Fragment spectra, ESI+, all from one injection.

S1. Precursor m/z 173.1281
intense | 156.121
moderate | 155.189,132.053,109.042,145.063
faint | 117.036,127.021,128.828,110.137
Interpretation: Tentative composition C8H17N2O2+. A better scan would help confirm this. Some main peaks are unassigned, so the spectrum may be mixed. The spectrum may be mixed. RT = 12.3 min Collision energy 35.

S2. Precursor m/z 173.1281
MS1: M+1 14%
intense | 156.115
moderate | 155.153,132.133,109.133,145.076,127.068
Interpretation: Tentative composition C8H17N2O2+. A better scan would help confirm this. Some main peaks are unassigned, so the spectrum may be mixed. RT = 12.3 min Collision energy 35.

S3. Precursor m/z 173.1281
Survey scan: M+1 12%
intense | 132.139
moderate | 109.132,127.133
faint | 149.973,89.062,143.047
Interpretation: Composition C8H17N2O2+; not identified further. A better scan would help confirm this. Some main peaks are unassigned, so the spectrum may be mixed. RT = 12.3 min Collision energy 35.

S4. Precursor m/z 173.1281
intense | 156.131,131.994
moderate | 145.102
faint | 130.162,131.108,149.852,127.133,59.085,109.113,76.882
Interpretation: Composition C8H17N2O2+; not identified further. A better scan would help confirm this. Some main peaks are unassigned, so the spectrum may be mixed. The spectrum may be mixed. RT = 12.3 min Collision energy 35.

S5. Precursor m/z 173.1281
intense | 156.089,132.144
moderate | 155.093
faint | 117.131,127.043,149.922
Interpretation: Tentative composition C8H17N2O2+. A better scan would help confirm this. The spectrum may be mixed. RT = 12.4 min Collision energy 35.

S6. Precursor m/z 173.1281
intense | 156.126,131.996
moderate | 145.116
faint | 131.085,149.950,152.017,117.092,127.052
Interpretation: Tentative composition C8H17N2O2+. A better scan would help confirm this. RT = 12.4 min Collision energy 35.

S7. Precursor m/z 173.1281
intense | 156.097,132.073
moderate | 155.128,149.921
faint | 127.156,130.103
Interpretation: Composition C8H17N2O2+; not identified further. A better scan would help confirm this. Some main peaks are unassigned, so the spectrum may be mixed. RT = 12.5 min Collision energy 35.

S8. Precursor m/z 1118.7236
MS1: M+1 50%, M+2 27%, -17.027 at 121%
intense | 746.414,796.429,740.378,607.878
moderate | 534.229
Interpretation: Tentative composition C60H96N9O11+. Another ion of the same compound would help confirm this. RT = 12.5 min Collision energy 35.

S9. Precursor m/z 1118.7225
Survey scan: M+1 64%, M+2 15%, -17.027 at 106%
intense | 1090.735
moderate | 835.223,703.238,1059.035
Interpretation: Tentative composition C60H96N9O11+. Another ion of the same compound would help confirm this. RT = 12.7 min Collision energy 35.
Peaks: 1090.735: C59H96N9O10+ loss of CO

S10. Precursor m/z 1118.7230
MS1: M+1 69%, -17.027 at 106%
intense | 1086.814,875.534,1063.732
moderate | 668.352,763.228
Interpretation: Tentative composition C60H96N9O11+. Another ion of the same compound would help confirm this. Some main peaks are unassigned, so the spectrum may be mixed. RT = 12.8 min Collision energy 35.

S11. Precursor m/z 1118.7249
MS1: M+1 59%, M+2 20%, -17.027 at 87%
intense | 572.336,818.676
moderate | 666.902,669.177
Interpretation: Tentative composition C60H96N9O11+. Another ion of the same compound would help confirm this. Some main peaks are unassigned, so the spectrum may be mixed. RT = 13.1 min Collision energy 35.

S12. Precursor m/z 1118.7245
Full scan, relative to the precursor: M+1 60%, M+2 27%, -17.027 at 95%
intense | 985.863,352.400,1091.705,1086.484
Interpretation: Tentative composition C60H96N9O11+. Another ion of the same compound would help confirm this. Some main peaks are unassigned, so the spectrum may be mixed. RT = 13.2 min Collision energy 35.

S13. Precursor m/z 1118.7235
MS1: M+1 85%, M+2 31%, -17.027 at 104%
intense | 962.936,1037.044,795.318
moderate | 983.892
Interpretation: Tentative composition C60H96N9O11+. Another ion of the same compound would help confirm this. Some main peaks are unassigned, so the spectrum may be mixed. RT = 13.2 min Collision energy 35.

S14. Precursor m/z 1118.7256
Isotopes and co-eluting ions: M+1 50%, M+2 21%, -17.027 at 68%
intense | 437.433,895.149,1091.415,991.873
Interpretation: Tentative composition C60H96N9O11+. Another ion of the same compound would help confirm this. Some main peaks are unassigned, so the spectrum may be mixed. RT = 13.3 min Collision energy 35.

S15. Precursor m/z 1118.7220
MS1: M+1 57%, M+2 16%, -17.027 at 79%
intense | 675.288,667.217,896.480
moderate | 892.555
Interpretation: Tentative composition C60H96N9O11+. Another ion of the same compound would help confirm this. RT = 13.3 min Collision energy 35.
Peaks: 896.480: C44H66N9O11+

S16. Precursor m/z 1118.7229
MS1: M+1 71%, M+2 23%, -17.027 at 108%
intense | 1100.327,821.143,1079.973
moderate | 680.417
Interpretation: Tentative composition C60H96N9O11+. Another ion of the same compound would help confirm this. Some main peaks are unassigned, so the spectrum may be mixed. RT = 13.5 min Collision energy 35.

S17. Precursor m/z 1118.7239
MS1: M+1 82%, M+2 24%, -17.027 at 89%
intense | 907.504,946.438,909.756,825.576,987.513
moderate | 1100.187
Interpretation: Tentative composition C60H96N9O11+. Another ion of the same compound would help confirm this. RT = 13.6 min Collision energy 35.

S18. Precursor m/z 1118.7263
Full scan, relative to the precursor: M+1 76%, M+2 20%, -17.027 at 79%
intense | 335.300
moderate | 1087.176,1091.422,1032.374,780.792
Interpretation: Tentative composition C60H96N9O11+. Another ion of the same compound would help confirm this. RT = 13.7 min Collision energy 35.
Peaks: 335.300: C16H39N4O3+

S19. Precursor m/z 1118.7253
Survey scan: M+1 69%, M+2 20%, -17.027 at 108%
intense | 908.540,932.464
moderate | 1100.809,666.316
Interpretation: [M+NH4]+ of C60H92N8O11; a weak lead is Aureobasidin A, CCC(C)C1NC(=O)C2CCCN2C(=O)C(Cc2ccccc2)N(C)C(=O)C(Cc2ccccc2)NC(=O)C(C(C)C)N(C)C(=O)C(C(C)CC)OC(=O)C(C(C)(C)O)N(C)C(=O)C(CC(C)C)NC(=O)C(C(C)C)N(C)C1=O or something close to it. Another ion of the same compound would help confirm this. RT = 13.7 min Collision energy 35.

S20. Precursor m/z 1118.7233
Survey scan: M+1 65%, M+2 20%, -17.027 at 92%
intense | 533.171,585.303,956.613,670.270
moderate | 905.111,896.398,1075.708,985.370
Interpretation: Tentative composition C60H96N9O11+. Another ion of the same compound would help confirm this. Some main peaks are unassigned, so the spectrum may be mixed. RT = 13.7 min Collision energy 35.

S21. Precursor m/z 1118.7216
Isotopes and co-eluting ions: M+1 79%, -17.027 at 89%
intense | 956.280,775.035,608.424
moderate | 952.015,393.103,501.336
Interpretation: Tentative composition C60H96N9O11+. Another ion of the same compound would help confirm this. Some main peaks are unassigned, so the spectrum may be mixed. RT = 13.8 min Collision energy 35.

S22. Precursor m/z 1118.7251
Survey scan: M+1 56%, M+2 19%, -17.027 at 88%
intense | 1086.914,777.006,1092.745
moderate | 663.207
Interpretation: Tentative composition C60H96N9O11+. Another ion of the same compound would help confirm this. Some main peaks are unassigned, so the spectrum may be mixed. RT = 13.8 min Collision energy 35.

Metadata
Source given for the study: Brassica oleracea var. capitata
MS platform: LTQ-FT (Thermo Fisher Scientific)
Sample metadata: cultivar: K7-705; tissue: leaf; organism: Brassica oleracea var. capitata
Data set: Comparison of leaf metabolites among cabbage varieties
